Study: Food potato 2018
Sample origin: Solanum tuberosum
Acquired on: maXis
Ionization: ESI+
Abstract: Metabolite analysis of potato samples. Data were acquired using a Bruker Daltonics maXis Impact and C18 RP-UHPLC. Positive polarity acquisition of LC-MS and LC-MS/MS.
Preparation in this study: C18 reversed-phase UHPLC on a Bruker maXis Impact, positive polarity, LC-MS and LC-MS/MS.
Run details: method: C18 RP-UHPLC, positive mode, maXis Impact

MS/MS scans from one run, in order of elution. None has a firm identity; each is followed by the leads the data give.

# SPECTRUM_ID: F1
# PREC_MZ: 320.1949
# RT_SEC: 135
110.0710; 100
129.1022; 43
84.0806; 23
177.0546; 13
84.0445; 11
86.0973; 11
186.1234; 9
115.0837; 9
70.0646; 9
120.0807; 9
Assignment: Ion formula probably C15H27N3NaO3+. This ion alone may not settle the call.
Annotated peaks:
70.0646: C4H8N+
84.0445: C4H6NO+
84.0806: C5H10N+
86.0973: C5H12N+
110.0710: C5H8N3+

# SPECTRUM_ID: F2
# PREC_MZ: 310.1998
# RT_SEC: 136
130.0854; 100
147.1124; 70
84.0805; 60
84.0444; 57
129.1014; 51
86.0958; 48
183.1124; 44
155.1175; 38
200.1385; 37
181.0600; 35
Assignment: Small ions: 86.0958 C5H12N+, 84.0805 C5H10N+, 84.0444 C4H6NO+. Possible markers: 86.0958 (leucine or isoleucine immonium), 84.0805 (lysine or pipecolate immonium), 84.0444 (glutamate or glutamine fragment).

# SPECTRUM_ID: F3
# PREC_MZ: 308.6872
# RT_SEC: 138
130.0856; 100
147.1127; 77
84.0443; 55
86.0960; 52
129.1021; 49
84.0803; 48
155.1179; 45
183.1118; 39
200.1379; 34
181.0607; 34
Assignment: Small ions: 86.0960 C5H12N+, 84.0803 C5H10N+, 84.0443 C4H6NO+. Possible markers: 86.0960 (leucine or isoleucine immonium), 84.0803 (lysine or pipecolate immonium), 84.0443 (glutamate or glutamine fragment).

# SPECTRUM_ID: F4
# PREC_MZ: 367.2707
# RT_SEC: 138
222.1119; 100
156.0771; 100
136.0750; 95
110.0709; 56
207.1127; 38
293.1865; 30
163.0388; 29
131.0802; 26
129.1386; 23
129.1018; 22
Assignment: [M+H]+ of C19H34N4O3, probably NCCCNCCCCNCCCNC(=O)CCc1ccc(O)c(O)c1. Likely class: Phenols. A better scan would help confirm this.
Structure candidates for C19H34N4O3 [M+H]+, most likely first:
NCCCNCCCCNCCCNC(=O)CCc1ccc(O)c(O)c1: 0.72
NCCCNCCCCN(CCCN)C(=O)CCc1ccc(O)c(O)c1: 0.04
none of these: 0.24
Annotated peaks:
110.0709: C5H8N3+
129.1386: C7H17N2+ (piece *CCCCNCCCN)
131.0802: C5H11N2O2+
136.0750: C8H10NO+
156.0771: C6H10N3O2+
163.0388: C9H7O3+
207.1127: C11H15N2O2+
222.1119: C12H16NO3+ (piece *CCCNC(=O)CCc1ccc(O)c(O)c1)
293.1865: C16H25N2O3+ (piece *CCCCNCCCNC(=O)CCc1ccc(O)c(O)c1)

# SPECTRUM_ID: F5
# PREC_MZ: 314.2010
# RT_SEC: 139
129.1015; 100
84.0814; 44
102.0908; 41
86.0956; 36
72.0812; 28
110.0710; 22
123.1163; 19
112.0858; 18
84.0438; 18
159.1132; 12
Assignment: Small ions: 86.0956 C5H12N+, 84.0814 C5H10N+, 72.0812 C4H10N+. Possible markers: 86.0956 (leucine or isoleucine immonium), 84.0814 (lysine or pipecolate immonium).

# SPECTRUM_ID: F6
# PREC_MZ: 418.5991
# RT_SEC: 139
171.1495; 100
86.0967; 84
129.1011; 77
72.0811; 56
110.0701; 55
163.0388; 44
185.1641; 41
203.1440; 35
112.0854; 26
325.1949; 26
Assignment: Small ions: 86.0967 C5H12N+, 72.0811 C4H10N+. Possible markers: 86.0967 (leucine or isoleucine immonium).

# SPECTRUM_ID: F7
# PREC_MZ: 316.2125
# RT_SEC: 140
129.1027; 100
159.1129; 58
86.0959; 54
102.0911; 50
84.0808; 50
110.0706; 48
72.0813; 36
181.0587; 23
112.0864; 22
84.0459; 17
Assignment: Ion C16H30NO5+, likely [M+H]+ of C16H29NO5; structure open. A better scan would help confirm this.
Structure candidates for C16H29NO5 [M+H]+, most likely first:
COC(=O)CCC(=O)OCCN1C(C)(C)CC(O)CC1(C)C: 0.09
CC1(C)CC(OC(=O)CCCC(=O)O)CC(C)(C)N1CCO (in silico): 0.03
none of these: 0.88
Annotated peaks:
72.0813: C4H10N+
84.0808: C5H10N+
86.0959: C5H12N+
102.0911: C5H12NO+

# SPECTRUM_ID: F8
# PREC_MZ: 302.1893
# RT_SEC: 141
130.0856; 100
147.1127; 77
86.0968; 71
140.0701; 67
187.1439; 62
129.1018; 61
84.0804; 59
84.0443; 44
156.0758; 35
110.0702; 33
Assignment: Small ions: 86.0968 C5H12N+, 84.0804 C5H10N+, 84.0443 C4H6NO+. Possible markers: 86.0968 (leucine or isoleucine immonium), 84.0804 (lysine or pipecolate immonium), 84.0443 (glutamate or glutamine fragment).

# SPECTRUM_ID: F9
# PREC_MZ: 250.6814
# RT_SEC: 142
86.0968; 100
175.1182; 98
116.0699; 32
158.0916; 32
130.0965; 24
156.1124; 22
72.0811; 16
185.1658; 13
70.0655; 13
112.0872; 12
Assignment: No annotation.

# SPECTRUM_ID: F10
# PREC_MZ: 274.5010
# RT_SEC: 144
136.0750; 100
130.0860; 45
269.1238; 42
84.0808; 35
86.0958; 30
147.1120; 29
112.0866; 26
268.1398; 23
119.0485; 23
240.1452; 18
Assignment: No confident match or formula.

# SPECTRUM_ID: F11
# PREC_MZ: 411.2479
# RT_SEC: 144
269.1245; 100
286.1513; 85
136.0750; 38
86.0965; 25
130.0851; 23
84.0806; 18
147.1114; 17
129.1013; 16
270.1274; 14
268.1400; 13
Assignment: Small ions: 147.1114 C6H15N2O2+, 86.0965 C5H12N+, 84.0806 C5H10N+. Possible markers: 86.0965 (leucine or isoleucine immonium), 84.0806 (lysine or pipecolate immonium). Formula candidates: C21H35N2O6+ (score 0.20, explains 91%).

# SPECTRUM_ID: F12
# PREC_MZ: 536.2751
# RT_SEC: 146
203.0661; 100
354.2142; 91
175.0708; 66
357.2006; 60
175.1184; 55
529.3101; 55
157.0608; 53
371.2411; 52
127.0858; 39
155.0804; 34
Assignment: Unassigned.

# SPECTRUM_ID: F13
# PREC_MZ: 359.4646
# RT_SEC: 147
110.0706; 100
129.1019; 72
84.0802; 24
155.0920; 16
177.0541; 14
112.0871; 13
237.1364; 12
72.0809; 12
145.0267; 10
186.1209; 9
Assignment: Small ions: 84.0802 C5H10N+, 72.0809 C4H10N+. Possible markers: 84.0802 (lysine or pipecolate immonium).

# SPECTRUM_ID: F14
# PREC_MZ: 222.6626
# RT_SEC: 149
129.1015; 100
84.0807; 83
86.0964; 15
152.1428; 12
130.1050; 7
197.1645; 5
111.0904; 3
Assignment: Unassigned.

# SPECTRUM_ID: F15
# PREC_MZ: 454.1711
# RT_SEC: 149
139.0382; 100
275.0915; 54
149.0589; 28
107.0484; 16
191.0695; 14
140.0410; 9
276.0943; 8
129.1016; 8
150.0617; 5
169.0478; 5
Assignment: [M+NH4]+ of C21H24O10; probably OCC1OC(Oc2cc(O)c3c(c2)OC(c2ccc(O)cc2)C(O)C3)C(O)C(O)C1O or a near isomer.
Structure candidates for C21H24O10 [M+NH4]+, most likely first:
OCC1OC(Oc2cc(O)c3c(c2)OC(c2ccc(O)cc2)C(O)C3)C(O)C(O)C1O: 0.24
O=C(Cc1ccc(O)cc1)Cc1c(O)cc(O)cc1OC1OC(CO)C(O)C(O)C1O: 0.04
none of these: 0.72
Annotated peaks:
107.0484: C7H7O+
139.0382: C7H7O3+
149.0589: C9H9O2+
169.0478: C8H9O4+
191.0695: C11H11O3+
275.0915: C15H15O5+

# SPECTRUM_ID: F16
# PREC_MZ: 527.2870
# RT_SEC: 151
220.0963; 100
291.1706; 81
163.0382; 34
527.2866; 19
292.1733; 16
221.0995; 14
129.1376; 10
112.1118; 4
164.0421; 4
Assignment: [M+H]+ of C28H38N4O6; best candidate, uncertain: O=C(C=Cc1ccc(O)c(O)c1)NCCCNCCCCNCCCNC(=O)C=Cc1ccc(O)c(O)c1. Likely class: Cinnamic acids and derivatives.
Structure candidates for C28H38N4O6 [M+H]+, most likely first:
O=C(C=Cc1ccc(O)c(O)c1)NCCCNCCCCNCCCNC(=O)C=Cc1ccc(O)c(O)c1: 0.64
NCCCNCCCCN(CCCNC(=O)C=Cc1ccc(O)c(O)c1)C(=O)C=Cc1ccc(O)c(O)c1: 0.04
NCCCN(CCCCN(CCCN)C(=O)C=Cc1ccc(O)c(O)c1)C(=O)C=Cc1ccc(O)c(O)c1: 0.04
none of these: 0.28
Annotated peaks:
112.1118: C7H14N+
129.1376: C7H17N2+
163.0382: C9H7O3+
220.0963: C12H14NO3+
527.2866: C28H39N4O6+ precursor

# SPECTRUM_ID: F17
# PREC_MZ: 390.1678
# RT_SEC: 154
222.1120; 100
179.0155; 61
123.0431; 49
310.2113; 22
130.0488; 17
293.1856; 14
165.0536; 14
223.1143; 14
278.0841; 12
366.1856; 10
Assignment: Neutral losses: SO3 to 310.2113. Formula candidates: C16H28N3O6S+ (score 0.09, explains 93%).

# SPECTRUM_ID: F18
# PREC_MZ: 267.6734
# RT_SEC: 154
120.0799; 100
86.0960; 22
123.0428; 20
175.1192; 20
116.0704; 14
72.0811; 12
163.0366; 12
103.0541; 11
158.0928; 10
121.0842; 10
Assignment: Unknown.

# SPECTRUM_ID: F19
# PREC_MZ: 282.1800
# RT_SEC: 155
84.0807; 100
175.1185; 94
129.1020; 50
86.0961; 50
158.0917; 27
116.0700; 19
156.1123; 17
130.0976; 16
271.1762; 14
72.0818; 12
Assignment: Small ions: 116.0700 C5H10NO2+, 86.0961 C5H12N+, 84.0807 C5H10N+, 72.0818 C4H10N+. Possible markers: 86.0961 (leucine or isoleucine immonium), 84.0807 (lysine or pipecolate immonium). Formula candidates: C14H24N3O3+ (score 0.49, explains 87%).

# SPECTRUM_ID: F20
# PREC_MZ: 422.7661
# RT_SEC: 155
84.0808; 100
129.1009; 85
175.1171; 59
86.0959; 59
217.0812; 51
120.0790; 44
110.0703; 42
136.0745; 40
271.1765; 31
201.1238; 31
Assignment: Small ions: 86.0959 C5H12N+, 84.0808 C5H10N+. Possible markers: 86.0959 (leucine or isoleucine immonium), 84.0808 (lysine or pipecolate immonium).

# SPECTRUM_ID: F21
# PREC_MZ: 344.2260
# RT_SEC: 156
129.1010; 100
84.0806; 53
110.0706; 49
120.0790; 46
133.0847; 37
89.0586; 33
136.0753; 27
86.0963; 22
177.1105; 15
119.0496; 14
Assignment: Small ions: 89.0586 C4H9O2+, 86.0963 C5H12N+, 84.0806 C5H10N+. Possible markers: 89.0586 (polyethylene glycol unit), 86.0963 (leucine or isoleucine immonium), 84.0806 (lysine or pipecolate immonium).

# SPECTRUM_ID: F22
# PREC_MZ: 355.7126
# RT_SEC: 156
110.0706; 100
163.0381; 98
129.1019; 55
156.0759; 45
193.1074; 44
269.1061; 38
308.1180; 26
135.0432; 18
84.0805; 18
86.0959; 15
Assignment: Small ions: 86.0959 C5H12N+, 84.0805 C5H10N+. Possible markers: 84.0805 (lysine or pipecolate immonium).

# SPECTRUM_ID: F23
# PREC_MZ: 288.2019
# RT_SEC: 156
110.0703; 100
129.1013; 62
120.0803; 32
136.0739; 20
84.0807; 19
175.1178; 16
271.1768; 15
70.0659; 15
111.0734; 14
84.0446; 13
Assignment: Small ions: 84.0807 C5H10N+, 84.0446 C4H6NO+, 70.0659 C4H8N+. Possible markers: 84.0807 (lysine or pipecolate immonium).

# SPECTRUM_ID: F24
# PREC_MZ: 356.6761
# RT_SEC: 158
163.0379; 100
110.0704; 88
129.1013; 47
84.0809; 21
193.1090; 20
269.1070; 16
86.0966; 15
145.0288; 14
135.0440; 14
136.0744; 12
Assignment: Small ions: 86.0966 C5H12N+, 84.0809 C5H10N+. Possible markers: 86.0966 (leucine or isoleucine immonium), 84.0809 (lysine or pipecolate immonium).

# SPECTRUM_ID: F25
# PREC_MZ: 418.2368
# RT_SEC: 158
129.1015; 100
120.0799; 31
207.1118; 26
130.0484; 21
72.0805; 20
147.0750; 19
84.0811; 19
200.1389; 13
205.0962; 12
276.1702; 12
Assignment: Small ions: 84.0811 C5H10N+, 72.0805 C4H10N+. Possible markers: 84.0811 (lysine or pipecolate immonium).

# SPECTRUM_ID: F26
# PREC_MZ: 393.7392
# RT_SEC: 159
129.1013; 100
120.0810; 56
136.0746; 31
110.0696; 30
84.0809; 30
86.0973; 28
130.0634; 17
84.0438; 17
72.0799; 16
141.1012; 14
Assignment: Small ions: 86.0973 C5H12N+, 84.0809 C5H10N+, 72.0799 C4H10N+. Possible markers: 86.0973 (leucine or isoleucine immonium), 84.0809 (lysine or pipecolate immonium).

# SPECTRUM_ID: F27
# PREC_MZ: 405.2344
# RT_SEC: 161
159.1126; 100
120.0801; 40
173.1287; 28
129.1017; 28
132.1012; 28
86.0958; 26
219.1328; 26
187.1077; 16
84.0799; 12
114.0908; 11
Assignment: Ion C17H33N4O7+, likely [M+H]+ of C17H32N4O7; structure open. Likely class: Polypeptides. A better scan would help confirm this.
Structure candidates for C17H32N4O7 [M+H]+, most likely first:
CC(C)CC(NC(=O)C(CO)NC(=O)C(NC(=O)C(N)CO)C(C)C)C(=O)O (in silico): 0.14
CCC(C)C(NC(=O)C(CO)NC(=O)C(NC(=O)C(N)CO)C(C)C)C(=O)O (in silico): 0.05
none of these: 0.81
Annotated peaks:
84.0799: C5H10N+
86.0958: C5H12N+
114.0908: C6H12NO+
132.1012: C6H14NO2+
159.1126: C7H15N2O2+
173.1287: C8H17N2O2+
187.1077: C8H15N2O3+
219.1328: C9H19N2O4+

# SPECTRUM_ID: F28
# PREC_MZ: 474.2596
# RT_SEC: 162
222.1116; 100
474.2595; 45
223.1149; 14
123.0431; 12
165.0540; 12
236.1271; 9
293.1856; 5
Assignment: [M+H]+ of C25H35N3O6, probably Di-dihydrocaffeoyl spermidine, O=C(CCc1ccc(O)c(O)c1)NCCCCNCCCNC(=O)CCc1ccc(O)c(O)c1. Likely class: Phenols.
Structure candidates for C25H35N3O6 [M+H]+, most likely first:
Di-dihydrocaffeoyl spermidine, O=C(CCc1ccc(O)c(O)c1)NCCCCNCCCNC(=O)CCc1ccc(O)c(O)c1: 0.81
NCCCCN(CCCNC(=O)CCc1ccc(O)c(O)c1)C(=O)CCc1ccc(O)c(O)c1: 0.06
NCCCNCCCCN(C(=O)CCc1ccc(O)c(O)c1)C(=O)CCc1ccc(O)c(O)c1: 0.03
NCCCN(CCCCNC(=O)CCc1ccc(O)c(O)c1)C(=O)CCc1ccc(O)c(O)c1: 0.03
none of these: 0.07
Annotated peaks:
123.0431: C7H7O2+ (piece *Cc1ccc(O)c(O)c1)
165.0540: C9H9O3+ (piece *C(=O)CCc1ccc(O)c(O)c1)
222.1116: C12H16NO3+ (piece *CCCNC(=O)CCc1ccc(O)c(O)c1)
236.1271: C13H18NO3+ (piece *CCCCNC(=O)CCc1ccc(O)c(O)c1)
293.1856: C16H25N2O3+
474.2595: C25H36N3O6+ precursor

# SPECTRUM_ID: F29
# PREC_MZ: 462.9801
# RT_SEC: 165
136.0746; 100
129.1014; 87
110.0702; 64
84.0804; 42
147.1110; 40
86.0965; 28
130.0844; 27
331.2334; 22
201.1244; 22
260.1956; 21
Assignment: Small ions: 147.1110 C6H15N2O2+, 86.0965 C5H12N+, 84.0804 C5H10N+. Possible markers: 86.0965 (leucine or isoleucine immonium), 84.0804 (lysine or pipecolate immonium).

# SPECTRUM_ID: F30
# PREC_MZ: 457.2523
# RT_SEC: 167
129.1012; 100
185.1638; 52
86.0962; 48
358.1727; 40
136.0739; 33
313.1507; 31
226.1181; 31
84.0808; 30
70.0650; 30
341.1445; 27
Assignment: Small ions: 86.0962 C5H12N+, 84.0808 C5H10N+, 70.0650 C4H8N+. Possible markers: 86.0962 (leucine or isoleucine immonium), 84.0808 (lysine or pipecolate immonium), 70.0650 (proline immonium).

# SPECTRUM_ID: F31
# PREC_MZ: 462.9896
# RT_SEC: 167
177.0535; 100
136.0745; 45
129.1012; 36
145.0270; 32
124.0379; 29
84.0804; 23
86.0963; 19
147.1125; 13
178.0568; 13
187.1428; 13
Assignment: Small ions: 86.0963 C5H12N+, 84.0804 C5H10N+. Possible markers: 86.0963 (leucine or isoleucine immonium), 84.0804 (lysine or pipecolate immonium).

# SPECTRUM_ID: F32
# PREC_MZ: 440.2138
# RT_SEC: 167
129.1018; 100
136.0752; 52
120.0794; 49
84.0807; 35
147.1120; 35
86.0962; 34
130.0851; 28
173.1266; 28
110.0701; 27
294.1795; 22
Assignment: Small ions: 86.0962 C5H12N+, 84.0807 C5H10N+. Possible markers: 86.0962 (leucine or isoleucine immonium), 84.0807 (lysine or pipecolate immonium).

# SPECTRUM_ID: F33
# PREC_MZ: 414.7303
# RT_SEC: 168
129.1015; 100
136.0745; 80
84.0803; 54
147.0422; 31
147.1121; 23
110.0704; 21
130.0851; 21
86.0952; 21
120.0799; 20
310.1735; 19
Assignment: Small ions: 86.0952 C5H12N+, 84.0803 C5H10N+. Possible markers: 86.0952 (leucine or isoleucine immonium), 84.0803 (lysine or pipecolate immonium).

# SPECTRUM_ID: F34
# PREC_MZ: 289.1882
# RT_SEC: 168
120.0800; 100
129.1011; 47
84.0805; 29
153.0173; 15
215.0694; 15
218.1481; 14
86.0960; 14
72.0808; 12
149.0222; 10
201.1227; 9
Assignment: Small ions: 86.0960 C5H12N+, 84.0805 C5H10N+, 72.0808 C4H10N+. Possible markers: 84.0805 (lysine or pipecolate immonium).
